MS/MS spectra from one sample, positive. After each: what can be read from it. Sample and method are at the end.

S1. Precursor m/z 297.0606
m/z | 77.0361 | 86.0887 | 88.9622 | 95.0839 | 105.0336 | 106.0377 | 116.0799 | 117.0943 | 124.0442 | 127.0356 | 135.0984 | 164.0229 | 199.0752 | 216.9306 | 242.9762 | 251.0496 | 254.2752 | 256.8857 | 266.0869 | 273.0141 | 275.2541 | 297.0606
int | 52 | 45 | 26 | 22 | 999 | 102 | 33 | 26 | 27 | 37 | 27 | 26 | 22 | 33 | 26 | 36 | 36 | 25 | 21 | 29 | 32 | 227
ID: Ion C13H13O8+, likely [M+H]+ of C13H12O8; structure open. This scan alone may not settle the call. tR 71 s.
Fragment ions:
  m/z 297.0606 C13H13O8+ (precursor)
  m/z 105.0336 C7H5O+
Possible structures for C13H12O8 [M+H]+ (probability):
  2-(2-benzoyloxy-2-oxoethyl)-2-hydroxybutanedioic acid, O=C(O)CC(O)(CC(=O)OC(=O)c1ccccc1)C(=O)O: 0.08
  2-benzoyloxypropane-1,2,3-tricarboxylic acid, O=C(O)CC(CC(=O)O)(OC(=O)c1ccccc1)C(=O)O: 0.05
  not listed: 0.87

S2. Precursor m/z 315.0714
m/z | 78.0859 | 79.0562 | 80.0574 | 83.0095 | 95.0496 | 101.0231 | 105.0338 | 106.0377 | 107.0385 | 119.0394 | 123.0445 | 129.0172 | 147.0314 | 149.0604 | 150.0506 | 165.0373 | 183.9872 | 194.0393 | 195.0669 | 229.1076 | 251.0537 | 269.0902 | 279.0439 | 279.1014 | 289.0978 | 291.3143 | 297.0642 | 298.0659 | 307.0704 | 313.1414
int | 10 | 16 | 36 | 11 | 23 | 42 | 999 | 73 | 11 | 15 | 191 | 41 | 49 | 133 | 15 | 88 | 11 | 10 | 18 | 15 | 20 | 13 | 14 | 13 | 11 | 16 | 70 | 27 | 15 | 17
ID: [M+H]+ of C13H14O9; best candidate, uncertain: 2-benzoyloxy-3,4,5-trihydroxyhexanedioic acid, O=C(OC(C(=O)O)C(O)C(O)C(O)C(=O)O)c1ccccc1. tR 71 s.
Fragment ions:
  m/z 149.0604 C9H9O2+
  m/z 129.0172 C5H5O4+
  m/z 123.0445 C7H7O2+
  m/z 105.0338 C7H5O+
  m/z 101.0231 C4H5O3+
Possible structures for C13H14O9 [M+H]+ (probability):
  2-benzoyloxy-3,4,5-trihydroxyhexanedioic acid, O=C(OC(C(=O)O)C(O)C(O)C(O)C(=O)O)c1ccccc1: 0.64
  not listed: 0.36

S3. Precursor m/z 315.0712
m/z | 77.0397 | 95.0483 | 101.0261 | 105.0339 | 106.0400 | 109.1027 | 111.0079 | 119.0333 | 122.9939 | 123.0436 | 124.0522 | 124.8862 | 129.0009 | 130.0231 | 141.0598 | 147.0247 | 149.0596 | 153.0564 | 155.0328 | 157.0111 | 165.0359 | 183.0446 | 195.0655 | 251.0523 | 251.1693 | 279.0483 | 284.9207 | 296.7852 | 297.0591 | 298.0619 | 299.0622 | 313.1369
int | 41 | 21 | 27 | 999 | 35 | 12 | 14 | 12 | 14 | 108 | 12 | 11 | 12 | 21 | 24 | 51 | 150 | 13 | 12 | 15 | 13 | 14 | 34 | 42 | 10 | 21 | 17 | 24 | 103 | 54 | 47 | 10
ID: [M+H]+ of C13H14O9; best candidate, uncertain: 2-benzoyloxy-3,4,5-trihydroxyhexanedioic acid, O=C(OC(C(=O)O)C(O)C(O)C(O)C(=O)O)c1ccccc1. tR 72 s.
Fragment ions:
  m/z 297.0591 C13H13O8+ (H2O lost)
  m/z 149.0596 C9H9O2+
  m/z 123.0436 C7H7O2+
  m/z 105.0339 C7H5O+
  m/z 77.0397 C6H5+
Possible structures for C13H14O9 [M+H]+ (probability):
  2-benzoyloxy-3,4,5-trihydroxyhexanedioic acid, O=C(OC(C(=O)O)C(O)C(O)C(O)C(=O)O)c1ccccc1: 0.63
  not listed: 0.37

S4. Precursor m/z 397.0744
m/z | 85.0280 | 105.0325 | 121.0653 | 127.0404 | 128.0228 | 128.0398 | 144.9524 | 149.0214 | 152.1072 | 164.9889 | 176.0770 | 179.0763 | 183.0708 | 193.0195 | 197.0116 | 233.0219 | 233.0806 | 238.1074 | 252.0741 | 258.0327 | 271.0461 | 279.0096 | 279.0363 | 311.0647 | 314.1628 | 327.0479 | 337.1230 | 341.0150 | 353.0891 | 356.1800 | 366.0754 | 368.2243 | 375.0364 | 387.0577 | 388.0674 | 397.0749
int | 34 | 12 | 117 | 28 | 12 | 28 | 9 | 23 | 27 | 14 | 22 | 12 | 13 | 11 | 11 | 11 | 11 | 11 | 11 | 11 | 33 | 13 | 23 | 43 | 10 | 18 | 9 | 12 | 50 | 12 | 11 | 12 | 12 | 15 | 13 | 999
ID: Best ion formula, uncertain: C15H18NaO11+. This scan alone may not settle the call. tR 75 s.
Fragment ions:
  m/z 397.0749 C15H18NaO11+ (precursor)
  m/z 279.0363 C9H11O10+
  m/z 279.0096 C10H8NaO8+
  m/z 271.0461 C11H11O8+
  m/z 149.0214 C6H6NaO3+
  m/z 127.0404 C6H7O3+
  m/z 121.0653 C8H9O+
  m/z 85.0280 C4H5O2+

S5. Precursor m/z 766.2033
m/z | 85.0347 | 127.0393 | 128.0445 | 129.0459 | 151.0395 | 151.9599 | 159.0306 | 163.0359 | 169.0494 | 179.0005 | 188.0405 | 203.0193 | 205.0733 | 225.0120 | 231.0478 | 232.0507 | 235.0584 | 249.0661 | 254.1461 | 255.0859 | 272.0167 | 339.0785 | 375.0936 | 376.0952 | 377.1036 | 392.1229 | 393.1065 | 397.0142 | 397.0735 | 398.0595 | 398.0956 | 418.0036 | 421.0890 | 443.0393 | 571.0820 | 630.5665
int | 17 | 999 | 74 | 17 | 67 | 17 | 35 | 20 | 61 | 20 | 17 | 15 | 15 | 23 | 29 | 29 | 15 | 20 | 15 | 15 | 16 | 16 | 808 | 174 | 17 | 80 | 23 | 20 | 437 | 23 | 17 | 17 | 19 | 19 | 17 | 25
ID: Best ion formula, uncertain: C30H40NO22+. Another ion of the same compound would help confirm this. tR 75 s.
Fragment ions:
  m/z 375.0936 C15H19O11+
  m/z 169.0494 C8H9O4+
  m/z 151.0395 C8H7O3+
  m/z 127.0393 C6H7O3+

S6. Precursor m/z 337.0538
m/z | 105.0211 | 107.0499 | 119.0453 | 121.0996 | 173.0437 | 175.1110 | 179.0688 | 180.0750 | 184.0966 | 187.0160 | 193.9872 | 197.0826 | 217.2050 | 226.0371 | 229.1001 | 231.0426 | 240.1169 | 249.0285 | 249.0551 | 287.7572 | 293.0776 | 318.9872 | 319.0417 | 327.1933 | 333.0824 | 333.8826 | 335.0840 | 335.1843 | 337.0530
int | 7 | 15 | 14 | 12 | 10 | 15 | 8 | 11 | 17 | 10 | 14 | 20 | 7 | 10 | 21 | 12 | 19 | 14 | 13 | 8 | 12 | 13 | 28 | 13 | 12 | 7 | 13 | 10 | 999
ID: Composition C13H14NaO9+; not identified further. Another ion of the same compound would help confirm this. tR 76 s.

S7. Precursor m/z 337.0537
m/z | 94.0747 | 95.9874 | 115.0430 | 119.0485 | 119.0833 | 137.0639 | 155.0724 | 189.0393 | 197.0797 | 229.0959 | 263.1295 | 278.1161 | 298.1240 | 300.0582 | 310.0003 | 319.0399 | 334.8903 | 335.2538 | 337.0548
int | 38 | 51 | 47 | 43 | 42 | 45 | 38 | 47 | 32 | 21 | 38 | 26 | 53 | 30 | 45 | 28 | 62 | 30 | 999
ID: Composition C13H14NaO9+; not identified further. Another ion of the same compound would help confirm this. tR 77 s.

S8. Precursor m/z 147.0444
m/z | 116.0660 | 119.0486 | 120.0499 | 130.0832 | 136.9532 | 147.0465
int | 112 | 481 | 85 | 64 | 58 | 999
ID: Tentative formulas, best first: C9H7O2+, score 0.69. Precursor loses CO to 119.0486. tR 79 s.

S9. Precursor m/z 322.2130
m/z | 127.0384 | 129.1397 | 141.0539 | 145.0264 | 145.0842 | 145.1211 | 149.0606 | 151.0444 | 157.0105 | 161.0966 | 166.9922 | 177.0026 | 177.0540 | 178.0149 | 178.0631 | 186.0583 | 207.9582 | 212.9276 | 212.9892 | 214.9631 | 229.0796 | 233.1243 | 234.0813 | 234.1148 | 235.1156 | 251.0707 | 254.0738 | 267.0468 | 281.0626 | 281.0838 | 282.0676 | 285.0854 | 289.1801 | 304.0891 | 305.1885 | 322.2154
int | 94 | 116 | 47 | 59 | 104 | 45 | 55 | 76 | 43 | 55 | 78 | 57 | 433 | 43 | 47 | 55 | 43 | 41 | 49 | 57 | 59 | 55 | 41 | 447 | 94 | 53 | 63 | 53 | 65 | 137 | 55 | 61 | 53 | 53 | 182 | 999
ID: Ion C17H28N3O3+, likely [M+H]+ of C17H27N3O3; structure open. tR 80 s.
Fragment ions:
  m/z 322.2154 C17H28N3O3+ (precursor)
  m/z 305.1885 C17H25N2O3+ (NH3 lost)
  m/z 234.1148 C13H16NO3+ (C4H12N2 lost)
  m/z 177.0540 C10H9O3+
  m/z 161.0966 C11H13O+
  m/z 149.0606 C9H9O2+
  m/z 141.0539 C7H9O3+
  m/z 129.1397 C7H17N2+
  m/z 127.0384 C6H7O3+
Possible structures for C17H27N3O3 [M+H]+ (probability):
  COc1cc(C=CC(=O)NCCCNCCCCN)ccc1O (in silico): 0.08
  COc1cc(C=CC(=O)NCCCCNCCCN)ccc1O: 0.07
  not listed: 0.85

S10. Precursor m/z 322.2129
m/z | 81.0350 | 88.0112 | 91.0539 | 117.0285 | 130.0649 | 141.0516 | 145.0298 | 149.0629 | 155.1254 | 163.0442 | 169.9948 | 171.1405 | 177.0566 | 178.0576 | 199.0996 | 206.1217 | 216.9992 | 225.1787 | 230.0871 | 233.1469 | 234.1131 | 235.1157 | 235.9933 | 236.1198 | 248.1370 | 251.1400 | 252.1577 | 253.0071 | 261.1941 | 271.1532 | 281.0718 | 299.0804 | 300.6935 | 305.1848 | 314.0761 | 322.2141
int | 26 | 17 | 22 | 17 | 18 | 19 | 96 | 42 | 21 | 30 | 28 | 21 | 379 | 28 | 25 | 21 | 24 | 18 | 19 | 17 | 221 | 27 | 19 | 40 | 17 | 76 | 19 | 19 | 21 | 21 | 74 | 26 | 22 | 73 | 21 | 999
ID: Ion C17H28N3O3+, likely [M+H]+ of C17H27N3O3; structure open. tR 80 s.
Fragment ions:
  m/z 322.2141 C17H28N3O3+ (precursor)
  m/z 305.1848 C17H25N2O3+ (NH3 lost)
  m/z 261.1941 C16H25N2O+ (CH3NO2 lost)
  m/z 252.1577 C14H22NO3+ (C3H6N2 lost)
  m/z 251.1400 C13H19N2O3+ (C4H9N lost)
  m/z 234.1131 C13H16NO3+ (C4H12N2 lost)
  m/z 145.0298 C9H5O2+
  m/z 130.0649 C9H8N+
  m/z 117.0285 C3H5N2O3+
  m/z 91.0539 C7H7+
  m/z 81.0350 C5H5O+
Possible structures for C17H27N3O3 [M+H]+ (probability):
  COc1cc(C=CC(=O)NCCCCNCCCN)ccc1O: 0.21
  COc1cc(C=CC(=O)NCCCNCCCCN)ccc1O (in silico): 0.11
  not listed: 0.68

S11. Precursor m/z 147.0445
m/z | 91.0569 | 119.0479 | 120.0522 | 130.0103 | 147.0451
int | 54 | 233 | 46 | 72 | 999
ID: Composition C9H7O2+; not identified further. This scan alone may not settle the call. tR 81 s.
Fragment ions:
  m/z 147.0451 C9H7O2+ (precursor)
  m/z 119.0479 C8H7O+ (CO lost)

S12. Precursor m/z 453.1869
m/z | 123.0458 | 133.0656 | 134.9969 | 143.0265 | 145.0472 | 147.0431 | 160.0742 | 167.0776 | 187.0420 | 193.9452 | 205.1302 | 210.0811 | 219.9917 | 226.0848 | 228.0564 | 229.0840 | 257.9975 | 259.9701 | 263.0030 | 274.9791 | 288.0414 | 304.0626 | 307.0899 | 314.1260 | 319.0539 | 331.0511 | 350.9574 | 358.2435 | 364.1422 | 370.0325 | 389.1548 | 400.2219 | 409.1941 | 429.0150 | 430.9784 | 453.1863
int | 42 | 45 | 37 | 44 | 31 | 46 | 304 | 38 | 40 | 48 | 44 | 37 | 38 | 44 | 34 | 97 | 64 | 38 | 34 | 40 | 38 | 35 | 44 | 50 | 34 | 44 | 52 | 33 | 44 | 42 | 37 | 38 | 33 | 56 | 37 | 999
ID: Ion C21H29N2O9+, likely [M+H]+ of C21H28N2O9; structure open. This scan alone may not settle the call. tR 81 s.
Fragment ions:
  m/z 453.1863 C21H29N2O9+ (precursor)
  m/z 409.1941 C20H29N2O7+ (CO2 lost)
  m/z 389.1548 C16H25N2O9+ (C5H4 lost)
  m/z 226.0848 C14H12NO2+
  m/z 147.0431 C9H7O2+
  m/z 133.0656 C9H9O+
Possible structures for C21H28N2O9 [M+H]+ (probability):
  CN(C)CCc1c[nH]c2ccc(OC3OC(COC(=O)CC(=O)O)C(O)C(O)C3O)cc12 (in silico): 0.10
  CN(C)CCc1c[nH]c2cccc(OC3OC(COC(=O)CC(=O)O)C(O)C(O)C3O)c12 (in silico): 0.05
  not listed: 0.85

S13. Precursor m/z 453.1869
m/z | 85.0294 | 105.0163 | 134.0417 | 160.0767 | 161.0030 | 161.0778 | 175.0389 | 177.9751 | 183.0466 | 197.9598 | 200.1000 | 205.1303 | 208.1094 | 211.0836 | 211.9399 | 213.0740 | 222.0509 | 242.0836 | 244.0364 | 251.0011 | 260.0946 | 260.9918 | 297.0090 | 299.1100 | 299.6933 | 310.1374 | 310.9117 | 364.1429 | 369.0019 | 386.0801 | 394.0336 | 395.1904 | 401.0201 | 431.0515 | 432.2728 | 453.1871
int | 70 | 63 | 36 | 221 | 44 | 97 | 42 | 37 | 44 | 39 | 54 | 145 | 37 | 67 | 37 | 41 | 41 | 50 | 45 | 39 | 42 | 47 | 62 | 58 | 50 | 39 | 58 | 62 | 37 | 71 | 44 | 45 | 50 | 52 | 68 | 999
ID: Composition C21H29N2O9+; not identified further. This scan alone may not settle the call. tR 82 s.

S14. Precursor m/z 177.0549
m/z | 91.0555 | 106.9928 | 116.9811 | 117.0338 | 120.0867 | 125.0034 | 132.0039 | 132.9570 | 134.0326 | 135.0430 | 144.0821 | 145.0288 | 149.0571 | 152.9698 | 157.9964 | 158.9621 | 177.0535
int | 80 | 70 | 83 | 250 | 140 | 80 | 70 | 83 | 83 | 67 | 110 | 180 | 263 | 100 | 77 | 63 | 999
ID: Composition C10H9O3+; not identified further. Possibly formed in the source. tR 83 s.

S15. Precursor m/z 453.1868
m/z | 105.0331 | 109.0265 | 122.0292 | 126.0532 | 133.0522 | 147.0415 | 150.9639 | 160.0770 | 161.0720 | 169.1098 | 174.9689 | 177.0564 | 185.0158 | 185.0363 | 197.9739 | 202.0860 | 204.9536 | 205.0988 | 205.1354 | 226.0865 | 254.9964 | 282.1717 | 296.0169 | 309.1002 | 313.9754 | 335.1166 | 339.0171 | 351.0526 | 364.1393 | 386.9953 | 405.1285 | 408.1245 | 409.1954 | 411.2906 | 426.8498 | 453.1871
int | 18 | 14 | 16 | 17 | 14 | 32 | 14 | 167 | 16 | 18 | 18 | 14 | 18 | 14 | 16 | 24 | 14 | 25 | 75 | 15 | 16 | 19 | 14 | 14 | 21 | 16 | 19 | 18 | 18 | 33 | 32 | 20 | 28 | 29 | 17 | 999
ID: Ion C21H29N2O9+, likely [M+H]+ of C21H28N2O9; structure open. This scan alone may not settle the call. tR 84 s.
Fragment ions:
  m/z 453.1871 C21H29N2O9+ (precursor)
  m/z 409.1954 C20H29N2O7+ (CO2 lost)
  m/z 405.1285 C19H21N2O8+ (C2H8O lost)
  m/z 364.1393 C18H22NO7+ (C3H7NO2 lost)
  m/z 282.1717 C15H24NO4+
  m/z 226.0865 C14H12NO2+
  m/z 205.1354 C12H17N2O+
  m/z 205.0988 C11H13N2O2+
  m/z 202.0860 C12H12NO2+
  m/z 161.0720 C9H9N2O+
  m/z 160.0770 C10H10NO+
  m/z 147.0415 C4H7N2O4+
  m/z 105.0331 C7H5O+
Possible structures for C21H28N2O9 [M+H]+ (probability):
  CN(C)CCc1c[nH]c2ccc(OC3OC(COC(=O)CC(=O)O)C(O)C(O)C3O)cc12 (in silico): 0.10
  CN(C)CCc1c[nH]c2cccc(OC3OC(COC(=O)CC(=O)O)C(O)C(O)C3O)c12 (in silico): 0.05
  not listed: 0.85

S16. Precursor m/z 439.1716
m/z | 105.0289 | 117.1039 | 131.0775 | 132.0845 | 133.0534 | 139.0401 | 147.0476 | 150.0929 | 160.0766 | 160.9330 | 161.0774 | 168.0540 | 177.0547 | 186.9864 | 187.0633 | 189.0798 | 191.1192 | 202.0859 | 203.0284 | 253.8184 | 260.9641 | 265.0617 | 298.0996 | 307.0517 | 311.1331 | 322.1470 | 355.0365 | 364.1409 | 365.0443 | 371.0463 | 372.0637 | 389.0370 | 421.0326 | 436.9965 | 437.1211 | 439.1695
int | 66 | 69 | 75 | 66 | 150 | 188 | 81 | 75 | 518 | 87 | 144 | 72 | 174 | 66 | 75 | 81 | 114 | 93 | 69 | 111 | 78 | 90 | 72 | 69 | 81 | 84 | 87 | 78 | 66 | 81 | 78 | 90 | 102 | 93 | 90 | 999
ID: Composition C20H27N2O9+; not identified further. This scan alone may not settle the call. tR 85 s.

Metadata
Organism: Citrus sinensis
Instrument: maXis 4G
Preparation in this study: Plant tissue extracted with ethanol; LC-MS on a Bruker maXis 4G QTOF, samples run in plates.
Sample metadata: genotype: rootstock: Swingle; hlb disease rating: 2.5; material: Budwood; health: Unclassified; strain: Valencia
Project: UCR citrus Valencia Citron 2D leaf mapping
